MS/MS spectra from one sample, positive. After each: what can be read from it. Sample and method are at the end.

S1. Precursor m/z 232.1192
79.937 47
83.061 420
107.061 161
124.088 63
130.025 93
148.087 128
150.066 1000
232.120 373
Likely formula C11H13N5O ([M+H]+, ion C11H14N5O+). A better scan would help confirm this. (p = 0.78). Retention 11.6 min.
Assigned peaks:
- 232.120 precursor
- 150.066 C7H8N3O+
- 148.087 C8H10N3+
- 124.088 C6H10N3+
- 107.061 C6H7N2+
- 83.061 C4H7N2+

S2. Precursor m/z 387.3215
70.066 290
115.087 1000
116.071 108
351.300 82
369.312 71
Likely 3-hydroxyhexadecanoyl ornithine, CCCCCCCCCCCCCC(O)CC(=O)NC(CCCN)C(=O)O or a close isomer (C21H42N2O4, [M+H]+). (p = 0.72). Retention 10.4 min.
Assigned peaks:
- 369.312 C21H41N2O3+
- 116.071 C5H10NO2+
- 115.087 C5H11N2O+
- 70.066 C4H8N+
Possible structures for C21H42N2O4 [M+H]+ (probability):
- 3-hydroxyhexadecanoyl ornithine, CCCCCCCCCCCCCC(O)CC(=O)NC(CCCN)C(=O)O (0.28)
- something else (0.72)

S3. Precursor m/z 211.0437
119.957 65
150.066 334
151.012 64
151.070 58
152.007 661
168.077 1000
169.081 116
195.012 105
No formula scored well. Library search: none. Retention 12.6 min.

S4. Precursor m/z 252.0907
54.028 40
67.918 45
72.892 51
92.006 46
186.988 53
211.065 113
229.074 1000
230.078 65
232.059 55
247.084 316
Likely metal adduct ion. (p = 0.65). Retention 10.1 min.

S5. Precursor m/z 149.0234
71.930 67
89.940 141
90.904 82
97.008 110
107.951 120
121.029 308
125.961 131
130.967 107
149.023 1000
Likely inorganic or metal-containing ion. (p = 0.80). Retention 9.9 min.

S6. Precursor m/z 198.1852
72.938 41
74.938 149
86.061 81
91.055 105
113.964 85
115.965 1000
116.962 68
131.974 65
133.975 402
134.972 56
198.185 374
Tentative composition C12H24NO+. The call may need more than this one scan. Much of the strong signal is not assigned to this ion. Retention 10.5 min.

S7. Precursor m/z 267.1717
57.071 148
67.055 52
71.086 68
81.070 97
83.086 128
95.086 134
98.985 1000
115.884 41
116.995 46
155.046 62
Likely formula C12H27O4P ([M+H]+, ion C12H28O4P+). Likely class: Organic phosphoric acids and derivatives. A better scan would help confirm this. (p = 0.89). Retention 10.6 min.
Assigned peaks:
- 155.046 C4H12O4P+
- 98.985 H4O4P+
- 95.086 C7H11+
- 83.086 C6H11+
- 81.070 C6H9+
- 71.086 C5H11+
- 67.055 C5H7+
- 57.071 C4H9+
Possible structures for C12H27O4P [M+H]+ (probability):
- Dodecyl dihydrogen phosphate, CCCCCCCCCCCCOP(=O)(O)O (0.18)
- something else (0.82)

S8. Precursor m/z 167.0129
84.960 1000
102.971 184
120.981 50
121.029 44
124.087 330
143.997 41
Likely inorganic or metal-containing ion. (p = 0.80). Retention 10.1 min.

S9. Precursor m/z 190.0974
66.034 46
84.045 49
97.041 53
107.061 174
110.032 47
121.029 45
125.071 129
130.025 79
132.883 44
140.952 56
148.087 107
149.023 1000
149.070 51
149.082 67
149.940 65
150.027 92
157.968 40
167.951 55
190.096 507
Precursor loses C2H2O to 148.087. Small ions: 148.087 C8H10N3+, 107.061 C6H7N2+. No formula scored well. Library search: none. Retention 10.3 min.

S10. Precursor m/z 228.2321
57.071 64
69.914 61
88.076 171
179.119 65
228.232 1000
[M+H]+ of C14H29NO; a weak lead is Tetradecanamide, CCCCCCCCCCCCCC(N)=O or something close to it. (p = 0.52). Retention 10.7 min.
Assigned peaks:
- 228.232 precursor
- 88.076 C4H10NO+
- 57.071 C4H9+
Possible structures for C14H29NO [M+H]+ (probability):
- Tetradecanamide, CCCCCCCCCCCCCC(N)=O (0.48)
- 4-decylmorpholine, CCCCCCCCCCN1CCOCC1 (0.06)
- CC(=O)NCCCCCCCCCC(C)C (in silico) (0.04)
- N-dodecylacetamide, CCCCCCCCCCCCNC(C)=O (0.04)
- something else (0.38)

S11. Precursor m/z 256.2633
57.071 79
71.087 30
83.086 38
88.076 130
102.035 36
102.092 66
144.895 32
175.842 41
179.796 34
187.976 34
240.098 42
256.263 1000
[M+H]+ of C16H33NO; a weak lead is 4-Dodecylmorpholine, CCCCCCCCCCCCN1CCOCC1 or something close to it. (p = 0.57). Retention 10.8 min.
Assigned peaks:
- 256.263 precursor
- 102.092 C5H12NO+
- 88.076 C4H10NO+
- 83.086 C6H11+
- 71.087 C5H11+
- 57.071 C4H9+
Possible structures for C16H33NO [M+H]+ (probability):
- 4-Dodecylmorpholine, CCCCCCCCCCCCN1CCOCC1 (0.28)
- Palmitamide, CCCCCCCCCCCCCCCC(N)=O (0.04)
- something else (0.68)

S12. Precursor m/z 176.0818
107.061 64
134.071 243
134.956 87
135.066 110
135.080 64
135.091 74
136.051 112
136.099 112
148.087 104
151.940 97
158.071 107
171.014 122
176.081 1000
Likely formula C9H9N3O ([M+H]+, ion C9H10N3O+). (p = 0.86). Retention 10.7 min.
Assigned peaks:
- 176.081 precursor
- 158.071 C9H8N3+
- 148.087 C8H10N3+
- 136.051 C6H6N3O+
- 135.080 C7H9N3+•
- 134.071 C7H8N3+
- 107.061 C6H7N2+

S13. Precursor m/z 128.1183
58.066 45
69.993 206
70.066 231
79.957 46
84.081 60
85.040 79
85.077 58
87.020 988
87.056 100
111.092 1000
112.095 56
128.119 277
Ion formula C6H14N3+; adduct and structure open. This ion alone may not settle the call. Retention 12.6 min.

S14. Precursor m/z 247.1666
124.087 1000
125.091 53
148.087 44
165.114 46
Tentative composition C12H19N6+. (p = 0.74). Retention 10.3 min.
Assigned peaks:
- 165.114 C8H13N4+
- 148.087 C8H10N3+
- 124.087 C6H10N3+

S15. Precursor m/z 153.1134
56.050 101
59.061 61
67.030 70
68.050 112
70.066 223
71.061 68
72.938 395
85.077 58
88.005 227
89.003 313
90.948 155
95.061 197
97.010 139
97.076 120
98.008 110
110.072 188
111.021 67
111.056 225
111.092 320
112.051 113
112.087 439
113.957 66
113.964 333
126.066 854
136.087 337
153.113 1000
Ion formula C7H13N4+; adduct and structure open. A better scan would help confirm this. Retention 12.5 min.

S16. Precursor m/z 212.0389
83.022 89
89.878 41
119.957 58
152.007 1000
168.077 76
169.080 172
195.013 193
Likely formula C4H7N5O4 ([M+Na]+, ion C4H7N5NaO4+). (p = 0.89). Retention 12.6 min.
Assigned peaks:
- 195.013 C4H4N4NaO4+
- 152.007 C3H3N3NaO3+
Possible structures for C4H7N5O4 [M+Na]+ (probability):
- tetrauret, NC(=O)NC(=O)NC(=O)NC(N)=O (0.11)
- something else (0.89)

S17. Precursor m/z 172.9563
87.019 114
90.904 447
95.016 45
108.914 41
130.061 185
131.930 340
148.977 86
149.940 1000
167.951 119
Likely inorganic or metal-containing ion. (p = 0.80). Retention 10.5 min.

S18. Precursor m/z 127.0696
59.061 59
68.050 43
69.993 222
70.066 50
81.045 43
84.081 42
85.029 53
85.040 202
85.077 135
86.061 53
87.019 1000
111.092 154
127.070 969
No formula scored well. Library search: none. Retention 11.3 min.

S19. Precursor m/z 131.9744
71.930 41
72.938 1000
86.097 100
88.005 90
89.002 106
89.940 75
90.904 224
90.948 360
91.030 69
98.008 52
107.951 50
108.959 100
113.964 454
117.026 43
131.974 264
Likely inorganic or metal-containing ion. (p = 0.80). Retention 9.9 min.

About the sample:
Mass spectrometer: Q Exactive
Run type: blank
Method: C18 RP UHPLC, Q Exactive, positive mode
Data set: Lab Serum Samples 11122019
Keywords: Mouse, serum
Accession: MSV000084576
